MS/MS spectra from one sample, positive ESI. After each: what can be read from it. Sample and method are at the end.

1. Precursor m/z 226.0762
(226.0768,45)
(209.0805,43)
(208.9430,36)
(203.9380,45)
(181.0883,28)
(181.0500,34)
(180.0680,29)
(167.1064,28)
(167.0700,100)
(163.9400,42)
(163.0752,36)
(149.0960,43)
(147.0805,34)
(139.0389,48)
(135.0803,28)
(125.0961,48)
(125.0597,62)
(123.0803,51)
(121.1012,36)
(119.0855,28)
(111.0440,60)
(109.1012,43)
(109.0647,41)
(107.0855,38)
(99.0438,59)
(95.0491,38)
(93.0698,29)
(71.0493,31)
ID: No formula scored well. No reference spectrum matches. RT = 88 s

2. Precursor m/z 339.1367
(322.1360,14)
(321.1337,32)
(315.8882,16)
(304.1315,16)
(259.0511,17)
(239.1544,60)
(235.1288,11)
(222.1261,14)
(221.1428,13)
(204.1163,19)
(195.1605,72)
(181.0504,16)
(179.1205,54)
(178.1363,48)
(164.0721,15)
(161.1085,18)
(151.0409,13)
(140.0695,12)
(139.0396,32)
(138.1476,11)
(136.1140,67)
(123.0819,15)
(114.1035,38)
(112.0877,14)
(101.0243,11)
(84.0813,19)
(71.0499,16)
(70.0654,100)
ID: Fragments with one fitting formula: 84.0813 C5H10N+, 71.0499 C4H7O+, 70.0654 C4H8N+. Possible markers: 84.0813 (lysine or pipecolate immonium), 70.0654 (proline immonium). No formula scored well. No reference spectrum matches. RT = 87 s

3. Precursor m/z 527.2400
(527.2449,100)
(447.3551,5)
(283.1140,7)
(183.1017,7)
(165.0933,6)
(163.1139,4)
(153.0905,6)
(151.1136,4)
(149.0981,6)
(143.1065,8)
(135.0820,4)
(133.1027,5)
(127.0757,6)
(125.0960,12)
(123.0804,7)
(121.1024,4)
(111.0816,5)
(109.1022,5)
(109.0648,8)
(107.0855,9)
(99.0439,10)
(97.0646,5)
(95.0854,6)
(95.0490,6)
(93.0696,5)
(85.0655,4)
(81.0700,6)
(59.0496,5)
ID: Best ion formula, uncertain: C28H40KO7+. Confidence 0.76. RT = 224 s.
Peak assignments: 59.0496 C3H7O+ | 81.0700 C6H9+ | 85.0655 C5H9O+ | 93.0696 C7H9+ | 95.0490 C6H7O+ | 95.0854 C7H11+ | 97.0646 C6H9O+ | 99.0439 C5H7O2+ | 107.0855 C8H11+ | 109.0648 C7H9O+ | 109.1022 C8H13+ | 111.0816 C7H11O+ | 127.0757 C7H11O2+ | 143.1065 C8H15O2+ | 153.0905 C9H13O2+ | 183.1017 C10H15O3+ | 527.2449 precursor

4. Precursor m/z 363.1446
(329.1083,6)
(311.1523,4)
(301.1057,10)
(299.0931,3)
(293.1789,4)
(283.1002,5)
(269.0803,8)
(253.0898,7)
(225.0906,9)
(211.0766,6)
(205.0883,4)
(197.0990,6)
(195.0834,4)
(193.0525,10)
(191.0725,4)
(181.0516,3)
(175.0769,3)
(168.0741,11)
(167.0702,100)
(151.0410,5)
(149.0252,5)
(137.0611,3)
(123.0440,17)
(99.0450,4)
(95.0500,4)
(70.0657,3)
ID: C19H23O7+; most likely C19H22O7 as [M+H]+. No structure assigned. Confidence 0.83. RT = 105 s.
Peak assignments: 95.0500 C6H7O+ | 123.0440 C7H7O2+ | 167.0702 C9H11O3+ | 211.0766 C14H11O2+ | 225.0906 C15H13O2+ | 269.0803 C16H13O4+ loss of C3H10O3 | 301.1057 C17H17O5+ loss of C2H6O2

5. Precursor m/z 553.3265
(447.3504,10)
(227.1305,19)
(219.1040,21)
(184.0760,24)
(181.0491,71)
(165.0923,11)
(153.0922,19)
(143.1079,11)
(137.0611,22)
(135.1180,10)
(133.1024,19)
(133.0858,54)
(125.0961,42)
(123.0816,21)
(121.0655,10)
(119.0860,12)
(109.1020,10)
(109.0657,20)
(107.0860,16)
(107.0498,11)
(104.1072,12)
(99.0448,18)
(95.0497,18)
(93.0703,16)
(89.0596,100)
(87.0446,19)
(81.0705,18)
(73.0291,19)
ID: Fragments with one fitting formula: 153.0922 C9H13O2+, 143.1079 C8H15O2+, 135.1180 C10H15+, 121.0655 C8H9O+, 119.0860 C9H11+, 109.1020 C8H13+, 109.0657 C7H9O+, 107.0860 C8H11+, 107.0498 C7H7O+, 104.1072 C5H14NO+, 99.0448 C5H7O2+, 93.0703 C7H9+, 89.0596 C4H9O2+, 87.0446 C4H7O2+, 81.0705 C6H9+, 73.0291 C3H5O2+. Possible markers: 89.0596 (polyethylene glycol unit). No formula scored well. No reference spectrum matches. RT = 206 s

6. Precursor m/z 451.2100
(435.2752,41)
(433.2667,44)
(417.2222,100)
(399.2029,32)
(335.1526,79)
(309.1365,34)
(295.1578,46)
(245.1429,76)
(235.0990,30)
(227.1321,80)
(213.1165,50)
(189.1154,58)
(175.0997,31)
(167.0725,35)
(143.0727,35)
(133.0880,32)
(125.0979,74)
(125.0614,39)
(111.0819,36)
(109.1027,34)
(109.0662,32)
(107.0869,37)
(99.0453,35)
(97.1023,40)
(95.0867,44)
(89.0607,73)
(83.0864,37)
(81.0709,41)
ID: Losses from the precursor: H2S to 417.2222. Fragments with one fitting formula: 99.0453 C5H7O2+, 97.1023 C7H13+, 95.0867 C7H11+, 89.0607 C4H9O2+, 83.0864 C6H11+, 81.0709 C6H9+. Possible markers: 89.0607 (polyethylene glycol unit). No formula scored well. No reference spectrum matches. RT = 194 s

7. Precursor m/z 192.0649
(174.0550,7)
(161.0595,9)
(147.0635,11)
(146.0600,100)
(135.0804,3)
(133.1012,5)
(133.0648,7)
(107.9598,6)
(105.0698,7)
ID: Tentatively 5-hydroxyindole-3-acetic acid, O=C(O)Cc1c[nH]c2ccc(O)cc12 (C10H9NO3, [M+H]+). Class: Indoles and derivatives. Confidence 0.53. RT = 112 s.
Possible structures for C10H9NO3 [M+H]+ (probability): 5-hydroxyindole-3-acetic acid, O=C(O)Cc1c[nH]c2ccc(O)cc12 53% | (2-oxo-2,3-dihydro-1H-indol-3-yl)acetic acid, O=C(O)CC1C(O)=Nc2ccccc21 7% | none of these 40%
Peak assignments: 105.0698 C8H9+ loss of C2HNO3 | 133.0648 C9H9O+ loss of CHNO2 | 146.0600 C9H8NO+ loss of CH2O2 | 174.0550 C10H8NO2+ loss of H2O

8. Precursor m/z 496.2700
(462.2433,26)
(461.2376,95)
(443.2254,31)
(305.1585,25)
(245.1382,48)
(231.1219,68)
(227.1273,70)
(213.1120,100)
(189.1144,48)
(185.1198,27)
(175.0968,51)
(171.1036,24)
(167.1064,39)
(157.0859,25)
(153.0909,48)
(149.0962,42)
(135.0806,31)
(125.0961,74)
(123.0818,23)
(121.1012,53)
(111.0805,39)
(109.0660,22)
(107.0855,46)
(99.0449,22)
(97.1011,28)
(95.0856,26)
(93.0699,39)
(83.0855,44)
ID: Fragments with one fitting formula: 107.0855 C8H11+, 99.0449 C5H7O2+, 97.1011 C7H13+, 95.0856 C7H11+, 93.0699 C7H9+, 83.0855 C6H11+. Tentative formulas, best first: C26H42NO6S+ (score 0.23, explains 100%). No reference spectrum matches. RT = 196 s

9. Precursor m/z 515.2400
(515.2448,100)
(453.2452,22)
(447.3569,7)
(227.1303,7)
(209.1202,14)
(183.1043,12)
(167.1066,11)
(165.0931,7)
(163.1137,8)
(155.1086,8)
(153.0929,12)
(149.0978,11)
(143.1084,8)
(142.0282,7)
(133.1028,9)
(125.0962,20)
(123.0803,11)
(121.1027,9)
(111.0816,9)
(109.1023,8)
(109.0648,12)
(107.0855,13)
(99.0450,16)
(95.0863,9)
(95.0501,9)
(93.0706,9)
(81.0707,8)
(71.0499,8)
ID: Fragments with one fitting formula: 111.0816 C7H11O+, 109.1023 C8H13+, 107.0855 C8H11+, 99.0450 C5H7O2+, 95.0863 C7H11+, 95.0501 C6H7O+, 93.0706 C7H9+, 81.0707 C6H9+, 71.0499 C4H7O+. No formula scored well. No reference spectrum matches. RT = 210 s

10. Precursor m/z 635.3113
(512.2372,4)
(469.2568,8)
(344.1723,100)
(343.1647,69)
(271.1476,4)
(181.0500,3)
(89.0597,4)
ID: Best ion formula, uncertain: C34H43N4O8+. Confidence 0.53. RT = 170 s.
Peak assignments: 343.1647 C19H23N2O4+ | 512.2372 C27H34N3O7+

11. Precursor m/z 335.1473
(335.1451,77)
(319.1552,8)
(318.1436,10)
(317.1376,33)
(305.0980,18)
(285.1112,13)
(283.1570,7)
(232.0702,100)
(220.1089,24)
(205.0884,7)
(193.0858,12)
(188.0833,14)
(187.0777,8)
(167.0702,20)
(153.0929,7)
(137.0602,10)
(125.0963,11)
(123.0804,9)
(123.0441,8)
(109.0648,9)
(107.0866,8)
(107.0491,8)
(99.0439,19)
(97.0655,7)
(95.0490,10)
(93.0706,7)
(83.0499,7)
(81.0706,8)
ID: Losses from the precursor: H2O to 317.1376. Fragments with one fitting formula: 107.0866 C8H11+, 97.0655 C6H9O+, 93.0706 C7H9+, 83.0499 C5H7O+, 81.0706 C6H9+. No formula scored well. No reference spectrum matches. RT = 133 s

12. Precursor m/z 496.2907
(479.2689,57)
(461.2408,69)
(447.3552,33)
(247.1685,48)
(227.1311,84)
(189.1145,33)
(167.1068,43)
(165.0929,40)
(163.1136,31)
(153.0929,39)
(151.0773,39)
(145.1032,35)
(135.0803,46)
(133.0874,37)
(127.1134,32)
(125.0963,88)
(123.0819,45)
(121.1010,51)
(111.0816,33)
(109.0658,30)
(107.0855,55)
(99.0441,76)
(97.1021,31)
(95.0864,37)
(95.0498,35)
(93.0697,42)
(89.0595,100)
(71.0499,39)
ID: Best ion formula, uncertain: C26H42NO8+. Confidence 0.60. RT = 200 s.
Peak assignments: 71.0499 C4H7O+ | 89.0595 C4H9O2+ | 93.0697 C7H9+ | 95.0498 C6H7O+ | 95.0864 C7H11+ | 97.1021 C7H13+ | 99.0441 C5H7O2+ | 107.0855 C8H11+ | 109.0658 C7H9O+ | 111.0816 C7H11O+ | 167.1068 C10H15O2+ | 247.1685 C16H23O2+

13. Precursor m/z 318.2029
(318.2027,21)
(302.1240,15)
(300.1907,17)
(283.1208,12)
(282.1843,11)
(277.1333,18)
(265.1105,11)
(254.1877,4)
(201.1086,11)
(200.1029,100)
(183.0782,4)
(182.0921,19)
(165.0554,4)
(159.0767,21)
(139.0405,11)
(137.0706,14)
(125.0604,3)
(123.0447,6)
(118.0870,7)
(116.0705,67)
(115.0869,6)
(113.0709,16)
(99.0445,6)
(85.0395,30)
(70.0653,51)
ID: Best ion formula, uncertain: C14H28N3O5+. Confidence 0.51. RT = 79 s.
Peak assignments: 70.0653 C4H8N+ | 85.0395 C3H5N2O+ | 99.0445 C5H7O2+ | 113.0709 C5H9N2O+ | 115.0869 C5H11N2O+ | 116.0705 C5H10NO2+ | 118.0870 C5H12NO2+ | 123.0447 C7H7O2+ | 137.0706 C7H9N2O+ | 159.0767 C6H11N2O3+ | 200.1029 C8H14N3O3+ | 300.1907 C14H26N3O4+ loss of H2O | 318.2027 precursor

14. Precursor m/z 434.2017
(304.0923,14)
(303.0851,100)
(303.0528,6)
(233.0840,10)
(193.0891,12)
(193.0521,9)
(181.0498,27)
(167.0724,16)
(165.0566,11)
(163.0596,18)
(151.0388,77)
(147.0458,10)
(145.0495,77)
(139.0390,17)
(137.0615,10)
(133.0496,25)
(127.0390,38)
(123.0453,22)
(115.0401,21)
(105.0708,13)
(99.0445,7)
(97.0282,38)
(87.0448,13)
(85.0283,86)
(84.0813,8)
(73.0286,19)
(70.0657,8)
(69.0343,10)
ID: Tentatively OCC1OC(OC2C(O)COC(OCCc3ccccc3)C2O)C(O)C(O)C1O or a related isomer (C19H28O10, [M+NH4]+). Class: Organooxygen compounds. Confidence 0.51. RT = 122 s.
Peak assignments: 69.0343 C4H5O+ | 73.0286 C3H5O2+ | 85.0283 C4H5O2+ | 87.0448 C4H7O2+ | 97.0282 C5H5O2+ | 99.0445 C5H7O2+ | 105.0708 C8H9+ | 115.0401 C5H7O3+ | 127.0390 C6H7O3+ | 133.0496 C5H9O4+ | 139.0390 C7H7O3+ | 145.0495 C6H9O4+ | 151.0388 C8H7O3+ | 163.0596 C6H11O5+ | 181.0498 C9H9O4+ | 303.0851 C16H15O6+

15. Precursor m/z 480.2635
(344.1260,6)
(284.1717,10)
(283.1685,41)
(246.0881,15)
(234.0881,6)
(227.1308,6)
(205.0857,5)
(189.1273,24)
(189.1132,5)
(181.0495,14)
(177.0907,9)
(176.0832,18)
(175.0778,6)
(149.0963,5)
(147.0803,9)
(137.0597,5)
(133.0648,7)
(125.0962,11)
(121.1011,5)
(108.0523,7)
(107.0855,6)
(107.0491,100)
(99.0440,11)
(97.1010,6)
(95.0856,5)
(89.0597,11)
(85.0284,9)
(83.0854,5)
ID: Fragments with one fitting formula: 107.0855 C8H11+, 97.1010 C7H13+, 95.0856 C7H11+, 89.0597 C4H9O2+, 85.0284 C4H5O2+. No formula scored well. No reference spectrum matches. RT = 198 s

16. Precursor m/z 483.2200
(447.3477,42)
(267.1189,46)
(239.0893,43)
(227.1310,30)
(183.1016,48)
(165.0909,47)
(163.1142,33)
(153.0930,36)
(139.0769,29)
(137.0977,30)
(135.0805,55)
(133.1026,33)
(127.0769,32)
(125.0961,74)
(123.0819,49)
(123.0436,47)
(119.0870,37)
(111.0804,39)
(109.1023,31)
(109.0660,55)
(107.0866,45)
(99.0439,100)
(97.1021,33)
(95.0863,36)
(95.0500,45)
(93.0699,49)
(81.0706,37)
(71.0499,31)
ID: Fragments with one fitting formula: 109.1023 C8H13+, 109.0660 C7H9O+, 107.0866 C8H11+, 97.1021 C7H13+, 95.0863 C7H11+, 95.0500 C6H7O+, 93.0699 C7H9+, 81.0706 C6H9+, 71.0499 C4H7O+. No formula scored well. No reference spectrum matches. RT = 212 s

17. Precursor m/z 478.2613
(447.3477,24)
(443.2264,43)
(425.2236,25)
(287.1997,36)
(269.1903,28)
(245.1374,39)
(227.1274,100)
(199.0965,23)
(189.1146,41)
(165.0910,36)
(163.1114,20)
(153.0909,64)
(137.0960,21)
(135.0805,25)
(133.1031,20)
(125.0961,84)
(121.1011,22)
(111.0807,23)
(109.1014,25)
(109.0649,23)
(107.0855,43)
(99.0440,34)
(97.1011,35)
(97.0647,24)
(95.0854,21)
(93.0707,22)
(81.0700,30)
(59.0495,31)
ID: Losses from the precursor: H2O + NH3 to 443.2264. Fragments with one fitting formula: 109.1014 C8H13+, 107.0855 C8H11+, 97.1011 C7H13+, 95.0854 C7H11+, 93.0707 C7H9+, 81.0700 C6H9+, 59.0495 C3H7O+. Tentative formulas, best first: C26H40NO5S+ (score 0.46, explains 96%). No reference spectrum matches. RT = 215 s

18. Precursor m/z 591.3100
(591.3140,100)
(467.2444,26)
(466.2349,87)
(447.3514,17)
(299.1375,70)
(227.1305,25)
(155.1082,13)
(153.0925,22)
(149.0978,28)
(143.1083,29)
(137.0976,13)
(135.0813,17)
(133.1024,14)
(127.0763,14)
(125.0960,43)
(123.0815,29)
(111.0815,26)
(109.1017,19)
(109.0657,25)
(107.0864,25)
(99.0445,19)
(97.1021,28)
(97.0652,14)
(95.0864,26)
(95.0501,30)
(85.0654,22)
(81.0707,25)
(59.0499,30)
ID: Fragments with one fitting formula: 127.0763 C7H11O2+, 111.0815 C7H11O+, 109.1017 C8H13+, 109.0657 C7H9O+, 107.0864 C8H11+, 97.1021 C7H13+, 95.0864 C7H11+, 95.0501 C6H7O+, 85.0654 C5H9O+, 81.0707 C6H9+, 59.0499 C3H7O+. No formula scored well. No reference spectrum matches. RT = 220 s

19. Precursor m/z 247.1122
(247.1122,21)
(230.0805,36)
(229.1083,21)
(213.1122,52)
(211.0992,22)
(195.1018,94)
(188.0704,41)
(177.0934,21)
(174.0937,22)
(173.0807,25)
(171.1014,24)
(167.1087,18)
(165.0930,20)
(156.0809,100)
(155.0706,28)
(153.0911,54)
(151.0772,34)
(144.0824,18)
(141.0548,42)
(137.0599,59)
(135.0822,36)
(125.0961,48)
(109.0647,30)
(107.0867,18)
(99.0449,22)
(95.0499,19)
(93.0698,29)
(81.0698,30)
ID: Fragments with one fitting formula: 107.0867 C8H11+, 99.0449 C5H7O2+, 95.0499 C6H7O+, 93.0698 C7H9+, 81.0698 C6H9+. No formula scored well. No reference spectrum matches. RT = 72 s

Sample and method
Sample origin: Homo sapiens
Instrument: Q Exactive
Preparation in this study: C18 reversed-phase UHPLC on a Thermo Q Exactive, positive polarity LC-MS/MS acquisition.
Material: feces
Method: C18 RP-UHPLC, positive mode, Q Exactive
Title: ONR HumanStudy
Tags: Sleep
